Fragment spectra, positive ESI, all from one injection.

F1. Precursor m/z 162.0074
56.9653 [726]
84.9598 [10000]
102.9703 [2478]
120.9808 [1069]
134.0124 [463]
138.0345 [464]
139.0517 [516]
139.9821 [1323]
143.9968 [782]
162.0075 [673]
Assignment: Reads as metal adduct ion. (p = 0.64). tR 52 s.

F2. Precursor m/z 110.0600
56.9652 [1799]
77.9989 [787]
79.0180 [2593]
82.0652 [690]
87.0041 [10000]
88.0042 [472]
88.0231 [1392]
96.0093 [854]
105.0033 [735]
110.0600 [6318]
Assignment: Tentative composition C6H8NO+. This scan alone may not settle the call. Some main peaks are unassigned, so the spectrum may be mixed. tR 53 s.

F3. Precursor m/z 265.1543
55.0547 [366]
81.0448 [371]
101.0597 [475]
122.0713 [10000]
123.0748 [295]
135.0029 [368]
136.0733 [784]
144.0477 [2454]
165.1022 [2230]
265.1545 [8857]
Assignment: Ion formula C14H21N2O3+; adduct and structure open. This scan alone may not settle the call. tR 54 s.

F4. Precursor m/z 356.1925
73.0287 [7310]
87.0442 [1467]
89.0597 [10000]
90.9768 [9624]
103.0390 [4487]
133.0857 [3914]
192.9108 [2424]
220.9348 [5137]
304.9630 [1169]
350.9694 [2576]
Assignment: Tentative composition C14H30NO9+. (p = 0.68). tR 55 s.
Chance of each structure for C14H26O9 [M+NH4]+: CCOC(=O)COCCOCCOCCOCCOCC(=O)O: 11% | something else: 89%
Peak assignments: 73.0287 = C3H5O2+ | 87.0442 = C4H7O2+ | 89.0597 = C4H9O2+ | 103.0390 = C4H7O3+

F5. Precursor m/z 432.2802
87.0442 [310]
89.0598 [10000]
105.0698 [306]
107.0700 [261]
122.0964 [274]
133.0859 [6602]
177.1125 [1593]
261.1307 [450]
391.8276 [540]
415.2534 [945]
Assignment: Likely Nonaethylene glycol, OCCOCCOCCOCCOCCOCCOCCOCCOCCO (C18H38O10, [M+NH4]+). (p = 0.87). tR 55 s.
Chance of each structure for C18H38O10 [M+NH4]+: Nonaethylene glycol, OCCOCCOCCOCCOCCOCCOCCOCCOCCO: 87% | something else: 13%
Peak assignments: 89.0598 = C4H9O2+ from *CCOCCO | 177.1125 = C8H17O4+ from *CCOCCOCCOCCO | 415.2534 = C18H39O10+ (loss of NH3)

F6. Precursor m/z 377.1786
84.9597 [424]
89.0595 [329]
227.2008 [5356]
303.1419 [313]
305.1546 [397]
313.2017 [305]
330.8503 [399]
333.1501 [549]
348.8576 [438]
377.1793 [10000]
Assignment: Tentative composition C15H30NaO9+. Another ion of the same compound would help confirm this. (p = 0.81). tR 55 s.
Peak assignments: 89.0595 = C4H9O2+ | 303.1419 = C12H24NaO7+ (loss of C3H6O2) | 333.1501 = C13H26NaO8+ (loss of C2H4O) | 377.1793 = precursor

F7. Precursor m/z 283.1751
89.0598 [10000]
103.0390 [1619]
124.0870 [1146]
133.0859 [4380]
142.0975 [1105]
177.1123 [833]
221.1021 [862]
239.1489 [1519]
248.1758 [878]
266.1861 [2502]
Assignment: [M+H]+ of C12H26O7; best candidate, uncertain: Hexaethylene glycol, OCCOCCOCCOCCOCCOCCO. Class: Organooxygen compounds. (p = 0.57). tR 56 s.
Chance of each structure for C12H26O7 [M+H]+: Hexaethylene glycol, OCCOCCOCCOCCOCCOCCO: 57% | CC(OCCOCCO)OC(C)OCCOCCO: 5% | COCC(OC)OCCOCCOCCOCCO: 4% | something else: 34%
Peak assignments: 89.0598 = C4H9O2+ | 103.0390 = C4H7O3+ | 177.1123 = C8H17O4+ | 221.1021 = C9H17O6+ (loss of C3H10O) | 239.1489 = C10H23O6+ (loss of C2H4O)

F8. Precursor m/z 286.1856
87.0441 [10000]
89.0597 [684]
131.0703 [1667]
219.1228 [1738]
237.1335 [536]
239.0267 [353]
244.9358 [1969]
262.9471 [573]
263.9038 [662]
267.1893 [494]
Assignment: Tentative composition C11H28NO7+. (p = 0.69). tR 56 s.
Chance of each structure for C11H24O7 [M+NH4]+: COC(O)COCCOCCOCCOCCO: 47% | something else: 53%
Peak assignments: 87.0441 = C4H7O2+ | 89.0597 = C4H9O2+ | 131.0703 = C6H11O3+ | 219.1228 = C10H19O5+ (loss of CH9NO2) | 237.1335 = C10H21O6+ (loss of CH7NO)

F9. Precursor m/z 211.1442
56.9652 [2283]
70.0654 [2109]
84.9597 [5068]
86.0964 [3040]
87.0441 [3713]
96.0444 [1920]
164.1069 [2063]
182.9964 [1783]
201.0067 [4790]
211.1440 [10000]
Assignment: Ion formula C11H19N2O2+; adduct and structure open. tR 57 s.

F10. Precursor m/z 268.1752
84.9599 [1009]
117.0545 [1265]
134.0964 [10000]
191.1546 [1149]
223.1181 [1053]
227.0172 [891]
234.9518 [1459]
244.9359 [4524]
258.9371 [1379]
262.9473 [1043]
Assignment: Tentative composition C11H26NO6+. The call may need more than this one scan. (p = 0.56). tR 57 s.
Peak assignments: 117.0545 = C5H9O3+ | 223.1181 = C9H19O6+ (loss of C2H7N)

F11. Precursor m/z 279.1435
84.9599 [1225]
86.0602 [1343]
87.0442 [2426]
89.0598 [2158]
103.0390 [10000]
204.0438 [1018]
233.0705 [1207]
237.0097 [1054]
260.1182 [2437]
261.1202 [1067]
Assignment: Ion C12H23O7+, likely [M+H]+ of C12H22O7; structure open. This scan alone may not settle the call. (p = 0.72). tR 57 s.
Peak assignments: 87.0442 = C4H7O2+ | 89.0598 = C4H9O2+ | 103.0390 = C4H7O3+

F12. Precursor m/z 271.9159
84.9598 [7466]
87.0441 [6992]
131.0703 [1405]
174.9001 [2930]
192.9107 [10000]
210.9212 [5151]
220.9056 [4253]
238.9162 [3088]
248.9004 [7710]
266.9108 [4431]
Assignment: Reads as inorganic or metal-containing ion. (p = 0.80). tR 57 s.

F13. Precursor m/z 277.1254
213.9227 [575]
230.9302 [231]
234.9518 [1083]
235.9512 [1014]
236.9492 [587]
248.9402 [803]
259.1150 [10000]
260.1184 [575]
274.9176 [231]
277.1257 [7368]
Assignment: Tentative composition C10H22NaO7+. Another ion of the same compound would help confirm this. (p = 0.80). tR 58 s.
Peak assignments: 259.1150 = C10H20NaO6+ (loss of H2O) | 277.1257 = precursor

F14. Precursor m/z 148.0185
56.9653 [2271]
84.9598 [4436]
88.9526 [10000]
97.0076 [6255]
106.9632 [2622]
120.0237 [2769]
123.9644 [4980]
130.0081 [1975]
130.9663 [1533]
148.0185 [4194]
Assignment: Precursor loses H2O to 130.0081, CO to 120.0237. tR 58 s.

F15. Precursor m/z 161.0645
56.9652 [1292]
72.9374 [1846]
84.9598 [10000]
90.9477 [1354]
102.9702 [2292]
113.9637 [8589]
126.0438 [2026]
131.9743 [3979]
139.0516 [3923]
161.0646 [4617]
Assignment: Unassigned. tR 58 s.

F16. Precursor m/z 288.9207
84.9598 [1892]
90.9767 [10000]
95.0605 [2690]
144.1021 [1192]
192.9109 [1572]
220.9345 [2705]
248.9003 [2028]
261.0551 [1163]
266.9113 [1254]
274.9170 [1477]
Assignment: Reads as inorganic or metal-containing ion. This scan alone may not settle the call. (p = 0.78). tR 59 s.

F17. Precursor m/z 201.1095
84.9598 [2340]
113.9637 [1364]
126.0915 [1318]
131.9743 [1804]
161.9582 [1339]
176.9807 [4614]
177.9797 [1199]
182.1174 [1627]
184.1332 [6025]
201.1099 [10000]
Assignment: Small ions: 126.0915 C7H12NO+. tR 60 s.

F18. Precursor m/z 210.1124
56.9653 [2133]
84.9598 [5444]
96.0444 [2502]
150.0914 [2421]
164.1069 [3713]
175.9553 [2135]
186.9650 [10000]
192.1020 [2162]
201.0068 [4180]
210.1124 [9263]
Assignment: Ion formula C11H16NO3+; adduct and structure open. This scan alone may not settle the call. tR 60 s.

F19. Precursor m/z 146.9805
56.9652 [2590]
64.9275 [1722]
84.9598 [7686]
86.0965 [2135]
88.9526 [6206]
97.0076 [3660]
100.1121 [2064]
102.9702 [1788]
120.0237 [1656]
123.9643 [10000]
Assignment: Unassigned. tR 61 s.

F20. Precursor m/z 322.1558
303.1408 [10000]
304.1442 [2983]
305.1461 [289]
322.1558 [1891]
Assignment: Unknown. tR 61 s.

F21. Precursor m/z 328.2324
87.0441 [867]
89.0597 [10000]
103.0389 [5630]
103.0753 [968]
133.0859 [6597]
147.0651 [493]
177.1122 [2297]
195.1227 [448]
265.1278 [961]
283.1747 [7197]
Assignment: Ion C14H34NO7+, likely [M+NH4]+ of C14H30O7; structure open. Class: Organooxygen compounds. (p = 0.89). tR 61 s.
Chance of each structure for C14H30O7 [M+NH4]+: CCOCCOCCOCCOCCOCCOCCO: 38% | CCC(O)COCCOCCOCCOCCOCCO: 4% | something else: 58%
Peak assignments: 87.0441 = C4H7O2+ | 89.0597 = C4H9O2+ | 103.0389 = C4H7O3+ | 103.0753 = C5H11O2+ | 147.0651 = C6H11O4+ | 177.1122 = C8H17O4+ | 195.1227 = C8H19O5+ | 283.1747 = C12H27O7+ (loss of C2H7N)

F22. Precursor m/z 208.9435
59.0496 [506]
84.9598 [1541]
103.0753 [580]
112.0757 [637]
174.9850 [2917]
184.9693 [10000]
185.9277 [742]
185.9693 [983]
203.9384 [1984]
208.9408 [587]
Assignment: Reads as inorganic or metal-containing ion. (p = 0.80). tR 62 s.

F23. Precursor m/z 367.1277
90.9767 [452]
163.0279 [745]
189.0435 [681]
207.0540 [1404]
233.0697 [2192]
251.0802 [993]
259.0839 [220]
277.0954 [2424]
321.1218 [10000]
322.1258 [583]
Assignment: Formula candidates: C12H23N4O7S+ 0.26. Precursor loses CH2O2 to 321.1218. tR 62 s.

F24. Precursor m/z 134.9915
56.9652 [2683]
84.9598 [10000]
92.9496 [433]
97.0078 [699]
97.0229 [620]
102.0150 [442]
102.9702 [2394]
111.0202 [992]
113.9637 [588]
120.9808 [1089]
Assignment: Reads as inorganic or metal-containing ion. This scan alone may not settle the call. (p = 0.78). tR 63 s.

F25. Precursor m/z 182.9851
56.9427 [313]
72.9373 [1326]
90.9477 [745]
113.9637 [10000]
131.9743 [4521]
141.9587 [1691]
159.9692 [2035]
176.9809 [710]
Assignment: Reads as inorganic or metal-containing ion. (p = 0.80). tR 68 s.

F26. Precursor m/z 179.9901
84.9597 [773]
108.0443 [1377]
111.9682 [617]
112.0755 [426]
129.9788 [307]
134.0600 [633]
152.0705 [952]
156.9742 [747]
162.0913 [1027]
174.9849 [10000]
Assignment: Unknown. tR 69 s.

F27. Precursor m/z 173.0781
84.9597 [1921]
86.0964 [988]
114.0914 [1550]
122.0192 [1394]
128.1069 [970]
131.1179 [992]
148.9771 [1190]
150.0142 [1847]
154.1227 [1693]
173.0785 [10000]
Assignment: Not annotated. tR 70 s.

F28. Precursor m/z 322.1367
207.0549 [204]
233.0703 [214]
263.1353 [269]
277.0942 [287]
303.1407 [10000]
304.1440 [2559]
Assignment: Tentative composition C13H21N3NaO5+. Another ion of the same compound would help confirm this. Some main peaks are unassigned, so the spectrum may be mixed. tR 72 s.

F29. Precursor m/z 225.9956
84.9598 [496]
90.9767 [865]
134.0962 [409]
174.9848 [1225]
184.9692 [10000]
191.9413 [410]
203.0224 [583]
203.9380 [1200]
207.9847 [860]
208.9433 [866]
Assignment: Reads as inorganic or metal-containing ion. (p = 0.80). tR 72 s.

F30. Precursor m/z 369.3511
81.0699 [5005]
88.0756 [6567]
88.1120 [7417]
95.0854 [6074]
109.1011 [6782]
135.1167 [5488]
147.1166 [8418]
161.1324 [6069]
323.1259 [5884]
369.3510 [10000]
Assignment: [M+H-2H2O]+ of C27H48O2; a weak lead is 5-beta-cholestan-3-beta,6-beta-diol, CC(C)CCCC(C)C1CCC2C3CC(O)C4CC(O)CCC4(C)C3CCC12C or something close to it. Class: Steroids and steroid derivatives. (p = 0.51). tR 72 s.
Peak assignments: 81.0699 = C6H9+ | 95.0854 = C7H11+ | 109.1011 = C8H13+ | 135.1167 = C10H15+ | 147.1166 = C11H15+ | 161.1324 = C12H17+ | 369.3510 = precursor

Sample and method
Sample origin: Homo sapiens
MS platform: Q Exactive
Study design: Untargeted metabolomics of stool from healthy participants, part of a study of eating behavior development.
Method: C18 RP-UHPLC, Q Exactive, positive mode
Extract: ethanol-water (9:1)
Material: stool
Clinical group: healthy
Study: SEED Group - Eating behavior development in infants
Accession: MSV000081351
